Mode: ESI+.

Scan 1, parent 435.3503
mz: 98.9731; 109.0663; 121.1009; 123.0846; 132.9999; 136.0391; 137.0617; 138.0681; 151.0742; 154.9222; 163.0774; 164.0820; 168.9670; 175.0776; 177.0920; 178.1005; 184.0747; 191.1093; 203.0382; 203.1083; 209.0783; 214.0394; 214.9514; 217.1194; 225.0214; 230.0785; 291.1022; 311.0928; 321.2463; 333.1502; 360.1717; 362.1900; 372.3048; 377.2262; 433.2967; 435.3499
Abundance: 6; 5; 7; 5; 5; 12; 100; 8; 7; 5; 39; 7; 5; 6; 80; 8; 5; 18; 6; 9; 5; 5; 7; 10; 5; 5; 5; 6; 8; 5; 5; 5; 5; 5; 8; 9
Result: Small ions: 136.0391 C7H6NO2+, 121.1009 C9H13+. No confident formula. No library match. Elutes at 9.6 min.

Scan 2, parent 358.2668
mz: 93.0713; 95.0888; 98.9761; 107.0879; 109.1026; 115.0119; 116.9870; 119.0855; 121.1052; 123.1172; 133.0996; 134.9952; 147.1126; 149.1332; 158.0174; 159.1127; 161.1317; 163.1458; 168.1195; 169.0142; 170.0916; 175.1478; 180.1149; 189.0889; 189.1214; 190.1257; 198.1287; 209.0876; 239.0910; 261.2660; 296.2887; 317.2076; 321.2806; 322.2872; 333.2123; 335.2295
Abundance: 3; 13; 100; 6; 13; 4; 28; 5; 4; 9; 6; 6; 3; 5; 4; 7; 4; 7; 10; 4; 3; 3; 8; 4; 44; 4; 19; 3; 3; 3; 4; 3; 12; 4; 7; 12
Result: Small ions: 123.1172 C9H15+. No confident formula. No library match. Elutes at 9.7 min.

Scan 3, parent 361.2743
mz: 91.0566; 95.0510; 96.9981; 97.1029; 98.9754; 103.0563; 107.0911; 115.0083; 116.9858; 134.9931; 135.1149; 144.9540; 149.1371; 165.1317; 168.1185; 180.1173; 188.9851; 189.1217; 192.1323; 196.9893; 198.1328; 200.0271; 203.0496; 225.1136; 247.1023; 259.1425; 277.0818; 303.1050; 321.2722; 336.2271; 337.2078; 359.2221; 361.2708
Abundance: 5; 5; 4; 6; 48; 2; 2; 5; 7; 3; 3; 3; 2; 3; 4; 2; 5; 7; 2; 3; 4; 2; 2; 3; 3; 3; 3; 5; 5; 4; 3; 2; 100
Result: The ion is C21H38NaO3+. Another ion of the same compound would help confirm this. Elutes at 9.7 min.

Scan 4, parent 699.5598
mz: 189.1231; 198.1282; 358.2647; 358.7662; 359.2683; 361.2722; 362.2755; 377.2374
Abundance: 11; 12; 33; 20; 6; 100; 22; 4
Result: Tentative composition C42H76NaO6+. Estimated probability 0.58. Elutes at 9.7 min.
Peaks: 358.2647 C27H34+• | 361.2722 C21H38NaO3+

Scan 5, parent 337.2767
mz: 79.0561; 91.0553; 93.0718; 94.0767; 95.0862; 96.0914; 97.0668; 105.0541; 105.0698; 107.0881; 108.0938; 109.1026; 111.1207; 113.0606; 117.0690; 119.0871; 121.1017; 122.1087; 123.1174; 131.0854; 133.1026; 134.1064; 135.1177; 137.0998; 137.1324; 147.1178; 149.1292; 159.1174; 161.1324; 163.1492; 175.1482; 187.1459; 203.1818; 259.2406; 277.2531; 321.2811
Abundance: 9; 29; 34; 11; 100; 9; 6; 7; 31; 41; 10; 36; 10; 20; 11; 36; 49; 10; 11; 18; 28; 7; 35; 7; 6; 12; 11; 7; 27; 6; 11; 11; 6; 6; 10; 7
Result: Tentatively Pregnanetriol, CC(O)C1(O)CCC2C3CCC4CC(O)CCC4(C)C3CCC21C (C21H36O3, [M+H]+). Estimated probability 0.58. Elutes at 9.7 min.
Peaks: 91.0553 C7H7+ | 95.0862 C7H11+ | 105.0541 C4H9O3+ | 105.0698 C8H9+ | 113.0606 C6H9O2+ | 121.1017 C9H13+ | 123.1174 C9H15+ | 131.0854 C10H11+ | 135.1177 C10H15+ | 137.1324 C10H17+ | 147.1178 C11H15+ (C10H22O3 lost) | 159.1174 C12H15+ (C9H22O3 lost) | 161.1324 C12H17+ (C9H20O3 lost) | 163.1492 C12H19+ (C9H18O3 lost) | 175.1482 C13H19+ (C8H18O3 lost) | 277.2531 C19H33O+ (C2H4O2 lost)
Candidates for C21H36O3 [M+H]+, with the chance of each: Pregnanetriol, CC(O)C1(O)CCC2C3CCC4CC(O)CCC4(C)C3CCC21C: 58% | COCC12CCC(O)CC1CCC1C3CCC(OC)C3(C)CCC12: 11% | CC(O)C1CCC2(O)C3CCC4CC(O)CCC4(C)C3CCC12C: 4% | not listed: 27%

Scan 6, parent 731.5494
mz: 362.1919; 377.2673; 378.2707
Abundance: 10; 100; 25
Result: The ion is C42H76NaO8+. A better scan would help confirm this. Estimated probability 0.97. Elutes at 9.7 min.
Peaks: 377.2673 C21H38NaO4+

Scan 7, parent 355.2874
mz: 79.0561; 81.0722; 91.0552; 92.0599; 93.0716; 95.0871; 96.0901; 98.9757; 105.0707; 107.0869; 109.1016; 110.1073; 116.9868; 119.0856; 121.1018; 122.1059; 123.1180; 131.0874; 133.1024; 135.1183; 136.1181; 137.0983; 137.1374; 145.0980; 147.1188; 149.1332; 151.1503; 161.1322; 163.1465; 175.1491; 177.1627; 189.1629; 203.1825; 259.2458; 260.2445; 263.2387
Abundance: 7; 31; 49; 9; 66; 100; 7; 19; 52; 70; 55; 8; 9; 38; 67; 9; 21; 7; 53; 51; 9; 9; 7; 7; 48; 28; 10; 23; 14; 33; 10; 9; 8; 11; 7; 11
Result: The ion is C21H39O4+. Another ion of the same compound would help confirm this. Elutes at 9.7 min.

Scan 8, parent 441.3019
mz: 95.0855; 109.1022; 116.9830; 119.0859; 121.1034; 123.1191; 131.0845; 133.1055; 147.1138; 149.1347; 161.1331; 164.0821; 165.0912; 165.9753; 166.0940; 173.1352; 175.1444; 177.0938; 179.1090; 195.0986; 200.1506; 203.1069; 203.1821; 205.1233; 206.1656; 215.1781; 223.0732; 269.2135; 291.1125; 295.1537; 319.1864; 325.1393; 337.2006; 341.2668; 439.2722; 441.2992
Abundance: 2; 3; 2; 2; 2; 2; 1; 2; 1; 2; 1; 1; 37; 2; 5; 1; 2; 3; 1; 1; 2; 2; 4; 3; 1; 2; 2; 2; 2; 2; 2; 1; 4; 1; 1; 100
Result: Ion C26H42NaO4+, likely [M+Na]+ of C26H42O4; structure open. A better scan would help confirm this. Estimated probability 0.71. Elutes at 9.7 min.
Peaks: 95.0855 C7H11+ | 109.1022 C8H13+ | 119.0859 C9H11+ | 165.0912 C10H13O2+ | 203.1069 C13H15O2+ | 205.1233 C13H17O2+ | 441.2992 precursor
Candidates for C26H42O4 [M+Na]+, with the chance of each: 11'-Carboxy-alpha-chromanol, Cc1c(C)c2c(c(C)c1O)CCC(C)(CCCC(C)CCCC(C)CCC(=O)O)O2: 28% | not listed: 72%

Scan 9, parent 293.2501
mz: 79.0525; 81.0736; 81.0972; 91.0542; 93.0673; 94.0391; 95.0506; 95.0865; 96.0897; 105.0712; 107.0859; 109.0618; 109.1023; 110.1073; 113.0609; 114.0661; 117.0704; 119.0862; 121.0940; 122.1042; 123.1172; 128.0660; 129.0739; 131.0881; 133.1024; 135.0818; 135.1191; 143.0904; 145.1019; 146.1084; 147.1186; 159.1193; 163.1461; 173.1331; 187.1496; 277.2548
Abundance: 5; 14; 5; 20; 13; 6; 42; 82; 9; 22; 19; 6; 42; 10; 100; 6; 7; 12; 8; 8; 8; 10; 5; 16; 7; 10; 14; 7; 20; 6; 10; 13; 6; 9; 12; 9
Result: Tentative composition C19H33O2+. This spectrum alone may not be enough to confirm it. Elutes at 9.7 min.

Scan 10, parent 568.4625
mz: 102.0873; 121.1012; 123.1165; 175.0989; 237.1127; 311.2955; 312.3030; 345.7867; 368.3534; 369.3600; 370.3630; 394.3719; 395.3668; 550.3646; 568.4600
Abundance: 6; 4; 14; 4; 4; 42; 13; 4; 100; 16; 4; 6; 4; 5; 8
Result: Ion C33H62NO6+, likely [M+H]+ of C33H61NO6; structure open. Estimated probability 0.84. Elutes at 9.8 min.
Peaks: 123.1165 C9H15+ | 237.1127 C13H17O4+ | 311.2955 C20H39O2+ | 368.3534 C23H46NO2+ | 568.4600 precursor
Candidates for C33H61NO6 [M+H]+, with the chance of each: CCCCCCCCCCCCCCCCCC(=O)OCCN1C(C)(C)CC(OC(=O)CCC(=O)O)CC1(C)C (in silico): 21% | not listed: 79%

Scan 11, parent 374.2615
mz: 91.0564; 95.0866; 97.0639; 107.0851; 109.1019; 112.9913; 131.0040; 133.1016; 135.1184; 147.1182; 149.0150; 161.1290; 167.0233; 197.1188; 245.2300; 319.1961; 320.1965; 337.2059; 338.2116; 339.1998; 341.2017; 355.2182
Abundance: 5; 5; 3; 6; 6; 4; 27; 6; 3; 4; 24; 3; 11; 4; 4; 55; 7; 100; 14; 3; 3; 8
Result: Small ions: 133.1016 C10H13+, 107.0851 C8H11+. No confident formula. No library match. Elutes at 9.9 min.

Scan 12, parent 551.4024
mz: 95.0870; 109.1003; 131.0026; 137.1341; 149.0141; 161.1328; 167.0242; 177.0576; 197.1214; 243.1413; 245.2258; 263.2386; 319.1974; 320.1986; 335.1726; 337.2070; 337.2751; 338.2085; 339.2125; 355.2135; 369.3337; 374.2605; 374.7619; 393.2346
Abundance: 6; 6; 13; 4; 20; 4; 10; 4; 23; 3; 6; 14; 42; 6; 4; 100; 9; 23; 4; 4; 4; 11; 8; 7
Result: Tentative composition C31H56N2O4P+. Another ion of the same compound would help confirm this. Elutes at 9.9 min.

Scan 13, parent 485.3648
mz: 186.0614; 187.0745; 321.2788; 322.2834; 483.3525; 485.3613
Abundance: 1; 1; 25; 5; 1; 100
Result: Ion C29H50NaO4+, likely [M+Na]+ of C29H50O4; structure open. Another ion of the same compound would help confirm this. Estimated probability 0.75. Elutes at 9.9 min.
Peaks: 187.0745 C12H11O2+ | 321.2788 C21H37O2+ (C8H13NaO2 lost) | 485.3613 precursor

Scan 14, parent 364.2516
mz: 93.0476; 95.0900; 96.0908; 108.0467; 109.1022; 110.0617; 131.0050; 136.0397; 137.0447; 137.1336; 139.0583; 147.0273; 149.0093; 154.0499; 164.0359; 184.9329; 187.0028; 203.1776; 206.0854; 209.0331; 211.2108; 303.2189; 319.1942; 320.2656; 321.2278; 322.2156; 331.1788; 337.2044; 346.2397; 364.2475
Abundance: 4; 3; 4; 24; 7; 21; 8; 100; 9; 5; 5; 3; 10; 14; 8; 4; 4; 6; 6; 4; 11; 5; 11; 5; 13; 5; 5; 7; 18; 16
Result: Ion C21H34NO4+, likely [M+H]+ of C21H33NO4; structure open. A better scan would help confirm this. Estimated probability 0.75. Elutes at 9.9 min.
Peaks: 109.1022 C8H13+ | 136.0397 C7H6NO2+ | 154.0499 C7H8NO3+ | 364.2475 precursor

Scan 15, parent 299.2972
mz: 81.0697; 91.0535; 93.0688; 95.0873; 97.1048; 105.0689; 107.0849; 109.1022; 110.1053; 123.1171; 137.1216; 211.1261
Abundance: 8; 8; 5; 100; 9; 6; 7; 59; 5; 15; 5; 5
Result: The ion is C19H39O2+. Another ion of the same compound would help confirm this. Much of the strong signal is not assigned to this ion. Elutes at 9.9 min.

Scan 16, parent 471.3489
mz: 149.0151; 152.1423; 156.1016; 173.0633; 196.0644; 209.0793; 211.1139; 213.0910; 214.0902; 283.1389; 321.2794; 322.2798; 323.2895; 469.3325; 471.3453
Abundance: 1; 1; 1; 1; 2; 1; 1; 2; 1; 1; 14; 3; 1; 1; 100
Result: Tentative composition C28H48NaO4+. Another ion of the same compound would help confirm this. Estimated probability 0.77. Elutes at 9.9 min.
Peaks: 209.0793 C9H14NaO4+ | 321.2794 C21H37O2+ (C7H11NaO2 lost) | 471.3453 precursor

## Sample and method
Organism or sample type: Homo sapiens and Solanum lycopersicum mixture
Instrument: maXis
Material: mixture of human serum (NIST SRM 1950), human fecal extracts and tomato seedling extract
Serum percent: 50
Extract: 70/30 methanol/water, SPE Oasis HLB
Study: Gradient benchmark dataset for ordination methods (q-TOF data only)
